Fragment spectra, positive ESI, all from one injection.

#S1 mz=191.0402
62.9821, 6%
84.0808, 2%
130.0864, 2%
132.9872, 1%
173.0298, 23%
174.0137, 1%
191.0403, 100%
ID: Losses from the precursor: H2O to 173.0298. Eluted at 16 s.

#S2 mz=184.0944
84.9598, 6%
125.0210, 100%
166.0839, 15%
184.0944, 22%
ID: Tentative composition C7H15NNaO3+. Eluted at 16 s.
Fragment ions: 125.0210 C4H6NaO3+ | 166.0839 C7H13NNaO2+ | 184.0944 C7H15NNaO3+ (precursor)

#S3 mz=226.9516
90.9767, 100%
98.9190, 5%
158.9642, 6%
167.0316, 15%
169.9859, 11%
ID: Likely inorganic or metal-containing ion. Eluted at 15 s.

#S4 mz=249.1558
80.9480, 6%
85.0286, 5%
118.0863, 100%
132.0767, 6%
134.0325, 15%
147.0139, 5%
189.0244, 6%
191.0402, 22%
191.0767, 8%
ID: Tentative composition C9H21N4O4+. This ion alone may not settle the call. Eluted at 18 s.
Fragment ions: 85.0286 C4H5O2+ | 118.0863 C5H12NO2+ | 132.0767 C4H10N3O2+ | 191.0767 C5H11N4O4+

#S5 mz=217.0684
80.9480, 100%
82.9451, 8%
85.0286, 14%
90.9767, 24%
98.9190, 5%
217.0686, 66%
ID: Likely inorganic or metal-containing ion. Eluted at 17 s.

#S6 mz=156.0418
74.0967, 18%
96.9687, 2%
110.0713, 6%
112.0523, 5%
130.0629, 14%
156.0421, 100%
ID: Losses from the precursor: CO2 to 112.0523, C3H9N to 96.9687. Eluted at 14 s.

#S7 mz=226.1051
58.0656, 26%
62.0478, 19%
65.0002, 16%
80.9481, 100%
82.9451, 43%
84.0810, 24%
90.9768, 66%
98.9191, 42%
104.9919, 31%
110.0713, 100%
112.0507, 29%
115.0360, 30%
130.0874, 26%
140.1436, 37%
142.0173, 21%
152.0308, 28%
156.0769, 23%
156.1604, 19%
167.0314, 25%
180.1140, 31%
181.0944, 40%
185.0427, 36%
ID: Tentative composition C9H17NNaO4+. A better scan would help confirm this. Eluted at 17 s.

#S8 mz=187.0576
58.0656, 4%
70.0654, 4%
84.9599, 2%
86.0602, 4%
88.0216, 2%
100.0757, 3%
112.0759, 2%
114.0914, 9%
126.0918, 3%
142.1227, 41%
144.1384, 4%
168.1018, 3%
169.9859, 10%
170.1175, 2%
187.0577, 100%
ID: Tentative composition C6H12NaO5+. The call may need more than this one scan. Eluted at 16 s.

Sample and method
Sample origin: Mus musculus
Instrument: Q Exactive
Preparation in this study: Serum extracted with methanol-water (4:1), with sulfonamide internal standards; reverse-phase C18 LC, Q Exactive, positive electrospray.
This injection: material: serum; treatment: sleep deprivation; method: C18 reverse phase, positive mode, Q Exactive; extract: methanol-water (4:1); strain: C57BL/6N
Study: ONR Primary - plasma
Tags: sleep, GNPS, plasma, metabolomics
